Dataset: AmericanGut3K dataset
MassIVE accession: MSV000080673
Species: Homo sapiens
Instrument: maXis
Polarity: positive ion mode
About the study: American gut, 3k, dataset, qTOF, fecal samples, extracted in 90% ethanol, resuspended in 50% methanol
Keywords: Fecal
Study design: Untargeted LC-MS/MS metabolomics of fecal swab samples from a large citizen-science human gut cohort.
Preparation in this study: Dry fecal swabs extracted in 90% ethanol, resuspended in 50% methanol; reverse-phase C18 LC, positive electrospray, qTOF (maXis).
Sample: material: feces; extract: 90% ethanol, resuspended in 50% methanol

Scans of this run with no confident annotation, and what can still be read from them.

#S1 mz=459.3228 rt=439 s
328.1530 3
327.2932 5
316.2208 3
285.2685 5
284.2676 32
283.2627 100 C18H35O2+
255.2236 4
239.2378 3
221.1366 7
177.1120 17
175.0937 4
133.0861 20
89.0582 20
80.0547 3
Ion formula probably C27H43N2O4+. A better scan would help confirm this. Estimated probability 0.70.

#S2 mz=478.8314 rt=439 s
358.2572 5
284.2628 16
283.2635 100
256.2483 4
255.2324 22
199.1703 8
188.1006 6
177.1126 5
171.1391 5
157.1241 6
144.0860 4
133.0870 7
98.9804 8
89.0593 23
Low-mass fragments fit 171.1391 C10H19O2+, 133.0870 C6H13O3+, 89.0593 C4H9O2+.

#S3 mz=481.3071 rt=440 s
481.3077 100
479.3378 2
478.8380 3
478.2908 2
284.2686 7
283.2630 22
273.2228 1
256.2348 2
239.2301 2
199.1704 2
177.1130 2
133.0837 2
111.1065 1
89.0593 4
Low-mass fragments fit 89.0593 C4H9O2+.

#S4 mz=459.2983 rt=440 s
459.2946 100 precursor
457.3570 3
415.4113 3
284.2676 17
283.2627 69 C18H35O2+
239.2384 7 C16H31O+
239.1491 3 C10H23O6+
221.1340 4 C17H17+
177.1140 8
175.0968 3 C8H15O4+
155.0978 6
133.0864 19 C6H13O3+
89.0580 14
87.0432 4
Ion formula probably C24H43O8+. A better scan would help confirm this. Estimated probability 0.74.

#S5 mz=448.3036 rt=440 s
414.0822 7
339.2988 6
284.2665 36
283.2628 100 C18H35O2+
255.2344 8
177.1069 6
175.1292 6
166.0879 5
133.0866 12
126.1385 7
123.1163 7 C9H15+
89.0587 17
85.1013 10 C6H13+
82.9534 6
Ion formula probably C26H42NO5+. A better scan would help confirm this. Estimated probability 0.85.

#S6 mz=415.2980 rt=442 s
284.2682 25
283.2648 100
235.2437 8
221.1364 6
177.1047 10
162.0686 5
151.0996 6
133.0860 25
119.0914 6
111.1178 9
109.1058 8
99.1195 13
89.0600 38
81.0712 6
Low-mass fragments fit 111.1178 C8H15+, 89.0600 C4H9O2+.

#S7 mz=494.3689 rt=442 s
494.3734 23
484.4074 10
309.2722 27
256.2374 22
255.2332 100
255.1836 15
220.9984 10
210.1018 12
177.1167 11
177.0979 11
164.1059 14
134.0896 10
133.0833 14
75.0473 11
Ion formula probably C29H52NO3S+. A better scan would help confirm this.

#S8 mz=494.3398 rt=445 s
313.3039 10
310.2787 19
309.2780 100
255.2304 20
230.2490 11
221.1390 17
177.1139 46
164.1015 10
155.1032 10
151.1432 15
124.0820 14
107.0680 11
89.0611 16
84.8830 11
Unknown.

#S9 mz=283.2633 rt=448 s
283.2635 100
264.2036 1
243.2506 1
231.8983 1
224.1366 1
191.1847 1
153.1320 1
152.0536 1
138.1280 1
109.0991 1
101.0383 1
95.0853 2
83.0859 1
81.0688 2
Ion formula probably C18H35O2+.

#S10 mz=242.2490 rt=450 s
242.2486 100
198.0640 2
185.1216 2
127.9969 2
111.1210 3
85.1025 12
Ion formula C15H32NO+; adduct and structure open. A better scan would help confirm this.

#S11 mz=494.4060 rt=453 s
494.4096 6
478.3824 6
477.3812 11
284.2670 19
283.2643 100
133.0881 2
Ion formula C26H56NO7+; adduct and structure open. Some main peaks are unassigned, so the spectrum may be mixed.

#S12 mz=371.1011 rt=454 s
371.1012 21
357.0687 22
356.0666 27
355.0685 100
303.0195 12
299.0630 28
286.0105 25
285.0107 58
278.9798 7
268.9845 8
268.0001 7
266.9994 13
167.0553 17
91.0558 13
Likely siloxane background ion. Estimated probability 0.95.

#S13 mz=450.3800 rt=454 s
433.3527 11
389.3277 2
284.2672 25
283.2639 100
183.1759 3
Ion formula C24H52NO6+; adduct and structure open. Some main peaks are unassigned, so the spectrum may be mixed.

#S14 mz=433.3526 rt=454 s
284.2686 18
283.2639 100 C18H35O2+
133.0849 2
98.9851 10
[M+H]+ of C24H48O6; probably 2-[2-[2-(2-hydroxyethoxy)ethoxy]ethoxy]ethyl hexadecanoate, CCCCCCCCCCCCCCCC(=O)OCCOCCOCCOCCO or a near isomer. Class: Fatty Acyls. Estimated probability 0.80.
Possible structures for C24H48O6 [M+H]+ (probability): 2-[2-[2-(2-hydroxyethoxy)ethoxy]ethoxy]ethyl hexadecanoate, CCCCCCCCCCCCCCCC(=O)OCCOCCOCCOCCO (80%) | other (20%)

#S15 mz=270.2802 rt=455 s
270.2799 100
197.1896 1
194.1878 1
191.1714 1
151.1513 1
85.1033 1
Ion formula probably C17H36NO+.
